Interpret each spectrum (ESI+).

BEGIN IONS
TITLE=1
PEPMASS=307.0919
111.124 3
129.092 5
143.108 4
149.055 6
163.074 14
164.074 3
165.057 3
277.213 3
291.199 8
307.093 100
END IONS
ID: Tentative composition C17H16NaO4+. This scan alone may not settle the call. Elutes at 5.8 min.

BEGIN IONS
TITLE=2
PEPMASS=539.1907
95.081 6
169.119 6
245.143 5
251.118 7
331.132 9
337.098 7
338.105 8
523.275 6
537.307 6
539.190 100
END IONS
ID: Tentative composition C27H32NaO10+. Another ion of the same compound would help confirm this. Elutes at 5.8 min.

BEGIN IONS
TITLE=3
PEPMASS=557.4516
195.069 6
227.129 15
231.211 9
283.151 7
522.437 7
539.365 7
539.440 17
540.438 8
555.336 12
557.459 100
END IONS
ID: Tentative composition C36H61O4+. Another ion of the same compound would help confirm this. Elutes at 5.9 min.

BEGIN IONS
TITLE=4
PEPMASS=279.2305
81.071 4 C6H9+ (C12H22O2 lost)
95.086 25 C7H11+ (C11H20O2 lost)
109.098 6
123.118 8 C9H15+ (C9H16O2 lost)
137.132 7 C10H17+ (C8H14O2 lost)
151.149 5 C11H19+ (C7H12O2 lost)
163.143 5
209.148 8
223.167 6 C14H23O2+ (C4H8 lost)
279.232 100 precursor
END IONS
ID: Composition C18H31O2+; not identified further. Class: Fatty Acyls. Confidence 1.00. Elutes at 5.9 min.

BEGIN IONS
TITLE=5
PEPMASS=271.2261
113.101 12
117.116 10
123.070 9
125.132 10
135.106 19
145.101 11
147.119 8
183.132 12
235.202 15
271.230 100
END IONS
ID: Tentative composition C16H31O3+. This scan alone may not settle the call. Elutes at 5.9 min.

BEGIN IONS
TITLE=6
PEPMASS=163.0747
105.034 30 C7H5O+ (C3H6O lost)
106.035 2
163.075 100 precursor
END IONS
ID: Composition C10H11O2+; not identified further. Confidence 1.00. Elutes at 5.9 min.
Chance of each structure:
Allyl benzoate, C=CCOC(=O)c1ccccc1 as [M+H]+ 21%
Benzoylacetone, CC(=O)CC(=O)c1ccccc1 as [M+H]+ 11%
3-hydroxypropyl benzoate, O=C(OCCCO)c1ccccc1 as [M+H-H2O]+ 6%
none of these 62%

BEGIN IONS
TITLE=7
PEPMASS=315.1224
105.035 14 C7H5O+ benzoyl
106.041 3
149.016 4
149.059 100 C9H9O2+ (C9H10O3 lost)
150.064 11
END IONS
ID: [M+H]+ of C18H18O5, probably Diethylene glycol dibenzoate, O=C(OCCOCCOC(=O)c1ccccc1)c1ccccc1. This scan alone may not settle the call. Confidence 0.84. Elutes at 6.0 min.
Chance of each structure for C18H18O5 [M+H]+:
Diethylene glycol dibenzoate, O=C(OCCOCCOC(=O)c1ccccc1)c1ccccc1 84%
none of these 16%

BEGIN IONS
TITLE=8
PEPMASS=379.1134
97.067 3
105.001 3
105.036 9
131.076 3
163.073 65 C8H12NaO2+
164.079 17
217.105 3
237.164 3
377.250 3
379.113 100 precursor
END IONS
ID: Tentative composition C20H20NaO6+. This scan alone may not settle the call. Confidence 0.71. Elutes at 6.0 min.

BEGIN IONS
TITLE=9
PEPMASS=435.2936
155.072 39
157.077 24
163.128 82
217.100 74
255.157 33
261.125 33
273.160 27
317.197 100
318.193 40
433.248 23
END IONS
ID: Composition C22H43O8+; not identified further. This scan alone may not settle the call. Some main peaks are unassigned, so the spectrum may be mixed. Elutes at 6.0 min.

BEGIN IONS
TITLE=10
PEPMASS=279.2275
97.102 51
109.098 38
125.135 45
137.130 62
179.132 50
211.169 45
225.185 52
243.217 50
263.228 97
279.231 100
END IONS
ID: Tentative composition C18H31O2+. This scan alone may not settle the call. Some main peaks are unassigned, so the spectrum may be mixed. Elutes at 6.0 min.

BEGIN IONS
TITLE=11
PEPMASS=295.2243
107.090 7
121.094 7
135.120 12
149.129 10
179.142 62 C12H19O+ (C6H12O2 lost)
180.145 10
277.216 100 C18H29O2+ (H2O lost)
278.224 24
293.195 12
295.228 23 precursor
END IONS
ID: C18H31O3+; most likely C18H30O3 as [M+H]+. No structure assigned. This scan alone may not settle the call. Confidence 0.83. Elutes at 6.0 min.

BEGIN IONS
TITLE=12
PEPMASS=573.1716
211.116 6 C8H19O6+
227.100 8
233.077 11 C11H14NaO4+
243.181 5
295.224 5
365.134 41
366.130 6
539.331 7
553.339 11
573.170 100 precursor
END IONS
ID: C30H30NaO10+; most likely C30H30O10 as [M+Na]+. No structure assigned. Another ion of the same compound would help confirm this. Confidence 0.70. Elutes at 6.1 min.

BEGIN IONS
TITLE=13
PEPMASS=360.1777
105.034 11 C7H5O+
163.074 100 C10H11O2+ (C10H15NO3 lost)
164.078 11
END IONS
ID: [M+NH4]+ of C20H22O5; best candidate, uncertain: Di(propylene glycol) dibenzoate, CC(COCC(C)OC(=O)c1ccccc1)OC(=O)c1ccccc1. Confidence 0.63. Elutes at 6.1 min.
Chance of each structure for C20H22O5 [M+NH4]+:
Di(propylene glycol) dibenzoate, CC(COCC(C)OC(=O)c1ccccc1)OC(=O)c1ccccc1 63%
2-(2-benzoyloxypropoxy)propyl benzoate, CC(COC(=O)c1ccccc1)OCC(C)OC(=O)c1ccccc1 14%
2-(1-benzoyloxypropan-2-yloxy)propyl benzoate, CC(COC(=O)c1ccccc1)OC(C)COC(=O)c1ccccc1 6%
3-(3-benzoyloxypropoxy)propyl benzoate, O=C(OCCCOCCCOC(=O)c1ccccc1)c1ccccc1 4%
none of these 13%

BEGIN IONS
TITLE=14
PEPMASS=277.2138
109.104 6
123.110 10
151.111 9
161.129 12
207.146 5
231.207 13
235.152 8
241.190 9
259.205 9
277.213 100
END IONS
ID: Tentative composition C18H29O2+. Elutes at 6.1 min.

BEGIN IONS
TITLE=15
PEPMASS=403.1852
105.034 13 C7H5O+
163.074 100 C10H11O2+
164.078 11
END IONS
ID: Tentative composition C21H27N2O6+. Confidence 0.73. Elutes at 6.1 min.

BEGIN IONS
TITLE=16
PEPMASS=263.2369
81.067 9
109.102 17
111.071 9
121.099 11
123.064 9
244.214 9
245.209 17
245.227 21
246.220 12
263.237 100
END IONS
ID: Composition C18H31O+; not identified further. This scan alone may not settle the call. Elutes at 6.2 min.

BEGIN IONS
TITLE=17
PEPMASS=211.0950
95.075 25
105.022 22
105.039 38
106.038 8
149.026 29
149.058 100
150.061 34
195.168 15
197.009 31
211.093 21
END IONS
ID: Composition C11H15O4+; not identified further. This scan alone may not settle the call. Some main peaks are unassigned, so the spectrum may be mixed. Elutes at 6.2 min.

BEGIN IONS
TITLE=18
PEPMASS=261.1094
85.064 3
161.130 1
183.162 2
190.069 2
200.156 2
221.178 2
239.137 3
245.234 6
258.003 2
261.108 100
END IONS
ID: Tentative composition C13H18NaO4+. Another ion of the same compound would help confirm this. Elutes at 6.2 min.

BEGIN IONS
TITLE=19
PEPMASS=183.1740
81.070 20 C6H9+ (C6H14O lost)
82.075 20
83.086 29 C6H11+ (C6H12O lost)
85.102 78 C6H13+ (C6H10O lost)
95.087 95 C7H11+ (C5H12O lost)
97.101 21 C7H13+ (C5H10O lost)
109.103 50
123.113 41
124.122 15
183.175 100 precursor
END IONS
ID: C12H23O+; most likely C12H24O2 as [M+H-H2O]+. No structure assigned. This scan alone may not settle the call. Confidence 0.79. Elutes at 6.2 min.
Chance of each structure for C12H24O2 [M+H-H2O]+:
Dodecanoic acid, CCCCCCCCCCCC(=O)O 23%
none of these 77%

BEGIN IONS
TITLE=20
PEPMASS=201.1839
85.066 1 C5H9O+ (C7H16O lost)
85.104 2
89.058 9
95.085 3 C7H11+ (C5H14O2 lost)
97.096 3
103.077 8 C5H11O2+ (C7H14 lost)
117.092 2 C6H13O2+ (C6H12 lost)
118.079 1
139.109 2
201.183 100 precursor
END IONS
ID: Tentatively Dodecanoic acid, CCCCCCCCCCCC(=O)O or a related isomer (C12H24O2, [M+H]+). Confidence 0.70. Elutes at 6.2 min.
Chance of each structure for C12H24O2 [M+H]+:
Dodecanoic acid, CCCCCCCCCCCC(=O)O 70%
none of these 30%

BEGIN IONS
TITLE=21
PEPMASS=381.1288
143.009 5 C7H4NaO2+
227.137 5
261.108 58 C13H18NaO4+ (C7H4O2 lost)
262.115 18
363.288 6
379.123 5
379.167 4
379.220 7
379.257 7
381.131 100 precursor
END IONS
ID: Tentative composition C20H22NaO6+. Confidence 0.54. Elutes at 6.3 min.

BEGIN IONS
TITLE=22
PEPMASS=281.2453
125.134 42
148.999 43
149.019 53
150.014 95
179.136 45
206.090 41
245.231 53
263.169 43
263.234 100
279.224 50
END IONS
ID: Composition C18H33O2+; not identified further. This scan alone may not settle the call. Some main peaks are unassigned, so the spectrum may be mixed. Elutes at 6.3 min.

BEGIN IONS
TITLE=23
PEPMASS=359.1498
105.032 12 C7H5O+
106.036 4
163.075 100 C10H11O2+ (C10H12O4 lost)
164.052 4
164.080 5
179.068 18
180.072 7
221.122 3
END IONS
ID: C20H23O6+; most likely C20H22O6 as [M+H]+. No structure assigned. This scan alone may not settle the call. Confidence 0.82. Elutes at 6.3 min.

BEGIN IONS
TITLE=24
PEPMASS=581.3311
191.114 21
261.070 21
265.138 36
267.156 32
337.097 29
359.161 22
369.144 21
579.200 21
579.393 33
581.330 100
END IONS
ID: Tentative composition C29H50NaO10+. Another ion of the same compound would help confirm this. Elutes at 6.4 min.

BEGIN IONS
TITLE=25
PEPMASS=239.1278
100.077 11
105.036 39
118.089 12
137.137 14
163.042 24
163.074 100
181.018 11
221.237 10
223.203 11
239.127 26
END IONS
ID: Composition C13H19O4+; not identified further. This scan alone may not settle the call. Elutes at 6.4 min.

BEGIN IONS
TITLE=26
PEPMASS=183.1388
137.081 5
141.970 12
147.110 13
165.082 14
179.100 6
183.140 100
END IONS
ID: Tentative composition C11H19O2+. This scan alone may not settle the call. Elutes at 6.4 min.

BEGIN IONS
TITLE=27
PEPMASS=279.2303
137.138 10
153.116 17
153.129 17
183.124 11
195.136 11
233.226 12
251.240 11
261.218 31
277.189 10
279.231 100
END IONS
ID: Tentative composition C18H31O2+. Elutes at 6.4 min.

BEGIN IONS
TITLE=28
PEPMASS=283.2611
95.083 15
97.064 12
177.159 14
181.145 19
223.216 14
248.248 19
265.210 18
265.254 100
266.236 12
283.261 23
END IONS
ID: Tentatively the lipid FA 18:1 (C18H34O2, [M+H]+). Elutes at 6.5 min.

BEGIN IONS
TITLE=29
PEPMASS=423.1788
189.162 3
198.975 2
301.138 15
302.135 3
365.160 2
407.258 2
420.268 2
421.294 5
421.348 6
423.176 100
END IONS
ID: Formula: undetermined. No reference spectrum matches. Elutes at 6.5 min.

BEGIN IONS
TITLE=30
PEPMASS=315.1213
105.034 11 C7H5O+ benzoyl
149.059 100 C9H9O2+ (C9H10O3 lost)
150.063 23
297.227 3
299.265 4
313.283 3
END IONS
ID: [M+H]+ of C18H18O5, probably Diethylene glycol dibenzoate, O=C(OCCOCCOC(=O)c1ccccc1)c1ccccc1. This scan alone may not settle the call. Confidence 0.87. Elutes at 6.5 min.
Chance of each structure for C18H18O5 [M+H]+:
Diethylene glycol dibenzoate, O=C(OCCOCCOC(=O)c1ccccc1)c1ccccc1 87%
none of these 13%

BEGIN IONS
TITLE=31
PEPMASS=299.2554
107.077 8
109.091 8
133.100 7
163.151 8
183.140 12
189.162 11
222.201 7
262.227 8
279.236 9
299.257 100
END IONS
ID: Tentative composition C18H35O3+. This scan alone may not settle the call. Elutes at 6.6 min.

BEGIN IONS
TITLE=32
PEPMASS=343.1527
105.034 15 C7H5O+ benzoyl
163.075 100 C10H11O2+ (C10H12O3 lost)
164.081 9
341.219 3
341.263 43
END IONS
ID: [M+H]+ of C20H22O5, probably Di(propylene glycol) dibenzoate, CC(COCC(C)OC(=O)c1ccccc1)OC(=O)c1ccccc1. This scan alone may not settle the call. Confidence 0.77. Elutes at 6.6 min.
Chance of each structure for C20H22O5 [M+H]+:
Di(propylene glycol) dibenzoate, CC(COCC(C)OC(=O)c1ccccc1)OC(=O)c1ccccc1 77%
2-(2-benzoyloxypropoxy)propyl benzoate, CC(COC(=O)c1ccccc1)OCC(C)OC(=O)c1ccccc1 3%
none of these 20%

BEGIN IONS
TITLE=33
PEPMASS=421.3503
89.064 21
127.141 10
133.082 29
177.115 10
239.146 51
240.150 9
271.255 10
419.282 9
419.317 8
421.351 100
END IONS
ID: Tentative composition C23H49O6+. Elutes at 6.6 min.

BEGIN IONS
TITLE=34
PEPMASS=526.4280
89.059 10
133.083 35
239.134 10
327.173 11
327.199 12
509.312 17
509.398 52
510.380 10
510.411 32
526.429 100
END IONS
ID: Tentative composition C27H60NO8+. This scan alone may not settle the call. Elutes at 6.6 min.

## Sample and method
Source given for the study: environmental samples
MS platform: maXis
Setting: temperate forest facility
Treatment: cadaver decomposition
Method: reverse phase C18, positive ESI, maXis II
Material: soil swab near human cadaver
Data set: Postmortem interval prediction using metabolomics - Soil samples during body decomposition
